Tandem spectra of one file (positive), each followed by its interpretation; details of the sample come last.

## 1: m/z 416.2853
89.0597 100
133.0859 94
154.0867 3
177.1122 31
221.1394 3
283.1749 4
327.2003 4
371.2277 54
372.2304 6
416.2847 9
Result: C18H42NO9+; most likely C18H38O9 as [M+NH4]+. No structure assigned. Likely class: Organooxygen compounds. Estimated probability 0.84. Observed at 2.4 min.
Possible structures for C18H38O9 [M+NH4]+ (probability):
3,6,9,12,15,18,21,24-octaoxahexacosan-1-ol, CCOCCOCCOCCOCCOCCOCCOCCOCCO 0.41
none of these 0.59
Annotated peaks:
m/z 416.2847 C18H42NO9+ (precursor)
m/z 371.2277 C16H35O9+ (loss of C2H7N)
m/z 177.1122 C8H17O4+
m/z 133.0859 C6H13O3+
m/z 89.0597 C4H9O2+

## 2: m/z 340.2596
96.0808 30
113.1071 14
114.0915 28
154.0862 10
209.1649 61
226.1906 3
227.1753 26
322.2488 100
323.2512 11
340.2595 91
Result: Likely O=C1CCCCCNC(=O)CCCCCNC(=O)CCCCCN1 (C18H33N3O3, [M+H]+). Likely class: Lactams. Estimated probability 0.74. Observed at 2.4 min.
Possible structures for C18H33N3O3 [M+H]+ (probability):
O=C1CCCCCNC(=O)CCCCCNC(=O)CCCCCN1 0.74
none of these 0.26
Annotated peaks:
m/z 340.2595 C18H34N3O3+ (precursor)
m/z 322.2488 C18H32N3O2+ (loss of H2O)
m/z 227.1753 C12H23N2O2+
m/z 209.1649 C12H21N2O+
m/z 154.0862 C8H12NO2+
m/z 114.0915 C6H12NO+
m/z 113.1071 C6H13N2+
m/z 96.0808 C6H10N+

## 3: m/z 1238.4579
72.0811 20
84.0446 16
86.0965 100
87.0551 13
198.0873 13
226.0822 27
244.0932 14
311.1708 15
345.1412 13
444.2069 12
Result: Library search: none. No confident formula. Small ions: 87.0551 C3H7N2O+, 86.0965 C5H12N+, 84.0446 C4H6NO+, 72.0811 C4H10N+. Possible markers: 86.0965 (leucine or isoleucine immonium), 84.0446 (glutamate or glutamine fragment). Observed at 2.4 min.

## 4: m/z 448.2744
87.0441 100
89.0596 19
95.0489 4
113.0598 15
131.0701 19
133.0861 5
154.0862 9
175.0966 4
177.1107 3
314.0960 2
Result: Tentative composition C18H42NO11+. Estimated probability 0.66. Observed at 2.5 min.
Annotated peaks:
m/z 154.0862 C8H12NO2+
m/z 133.0861 C6H13O3+
m/z 131.0701 C6H11O3+
m/z 113.0598 C6H9O2+
m/z 89.0596 C4H9O2+
m/z 87.0441 C4H7O2+

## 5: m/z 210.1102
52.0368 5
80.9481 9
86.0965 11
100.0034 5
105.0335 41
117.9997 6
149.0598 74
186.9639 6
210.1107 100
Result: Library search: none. No confident formula. Small ions: 86.0965 C5H12N+. Observed at 2.5 min.

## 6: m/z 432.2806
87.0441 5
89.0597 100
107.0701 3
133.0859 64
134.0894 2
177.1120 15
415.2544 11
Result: Likely Nonaethylene glycol, OCCOCCOCCOCCOCCOCCOCCOCCOCCO (C18H38O10, [M+NH4]+). Likely class: Organooxygen compounds. Estimated probability 0.88. Observed at 2.6 min.
Possible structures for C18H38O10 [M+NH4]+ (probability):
Nonaethylene glycol, OCCOCCOCCOCCOCCOCCOCCOCCOCCO 0.88
none of these 0.12
Annotated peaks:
m/z 415.2544 C18H39O10+ (loss of NH3)
m/z 177.1120 C8H17O4+
m/z 133.0859 C6H13O3+
m/z 89.0597 C4H9O2+
m/z 87.0441 C4H7O2+

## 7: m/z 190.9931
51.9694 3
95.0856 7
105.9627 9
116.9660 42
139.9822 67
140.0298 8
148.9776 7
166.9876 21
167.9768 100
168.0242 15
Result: Reads as inorganic or metal-containing ion. Estimated probability 0.80. Observed at 2.5 min.

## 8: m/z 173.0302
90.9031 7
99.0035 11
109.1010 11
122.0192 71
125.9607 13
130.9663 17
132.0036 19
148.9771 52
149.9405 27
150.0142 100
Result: Reads as inorganic or metal-containing ion. Estimated probability 0.80. Observed at 2.5 min.

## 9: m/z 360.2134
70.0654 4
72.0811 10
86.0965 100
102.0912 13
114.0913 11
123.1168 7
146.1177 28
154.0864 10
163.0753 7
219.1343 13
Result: C16H30N3O6+; most likely C16H29N3O6 as [M+H]+. No structure assigned. A better scan would help confirm this. Estimated probability 0.80. Observed at 2.4 min.
Annotated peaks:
m/z 219.1343 C9H19N2O4+
m/z 163.0753 C10H11O2+
m/z 154.0864 C8H12NO2+
m/z 146.1177 C7H16NO2+
m/z 123.1168 C9H15+
m/z 114.0913 C6H12NO+
m/z 102.0912 C5H12NO+
m/z 86.0965 C5H12N+
m/z 72.0811 C4H10N+

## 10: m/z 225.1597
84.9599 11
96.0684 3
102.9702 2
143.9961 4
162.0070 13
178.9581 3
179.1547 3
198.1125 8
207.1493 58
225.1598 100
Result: C12H21N2O2+; most likely C12H20N2O2 as [M+H]+. No structure assigned. Estimated probability 0.70. Observed at 2.4 min.
Annotated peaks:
m/z 225.1598 C12H21N2O2+ (precursor)
m/z 207.1493 C12H19N2O+ (loss of H2O)
m/z 179.1547 C11H19N2+ (loss of CH2O2)

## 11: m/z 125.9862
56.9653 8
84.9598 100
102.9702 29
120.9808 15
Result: Likely calcium adduct ion: CaC3H4NO2+. Estimated probability 0.65. Observed at 2.6 min.

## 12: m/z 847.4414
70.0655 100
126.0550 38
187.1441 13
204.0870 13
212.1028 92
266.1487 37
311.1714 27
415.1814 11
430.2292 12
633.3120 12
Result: C36H63N8O15+; most likely C36H62N8O15 as [M+H]+. No structure assigned. Estimated probability 0.71. Observed at 2.5 min.
Annotated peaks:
m/z 212.1028 C9H14N3O3+
m/z 187.1441 C9H19N2O2+
m/z 126.0550 C6H8NO2+
m/z 70.0655 C4H8N+

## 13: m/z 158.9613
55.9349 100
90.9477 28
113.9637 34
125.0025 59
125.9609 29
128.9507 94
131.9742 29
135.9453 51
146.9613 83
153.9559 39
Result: Reads as inorganic or metal-containing ion. Estimated probability 0.80. Observed at 2.6 min.

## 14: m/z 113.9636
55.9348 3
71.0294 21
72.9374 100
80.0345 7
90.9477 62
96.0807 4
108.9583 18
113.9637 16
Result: Likely iron adduct ion: FeC2H4NO+. Estimated probability 0.97. Observed at 2.6 min.

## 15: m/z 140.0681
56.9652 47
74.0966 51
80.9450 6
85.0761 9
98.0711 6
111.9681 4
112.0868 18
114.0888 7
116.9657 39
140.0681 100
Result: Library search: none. No confident formula. Small ions: 98.0711 C4H8N3+. Observed at 2.5 min.

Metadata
Organism: Homo sapiens
Mass spectrometer: Q Exactive
Material: saliva
Time: 16:00 h
Extract: 80% methanol
Project: SEED - Saliva Dataset
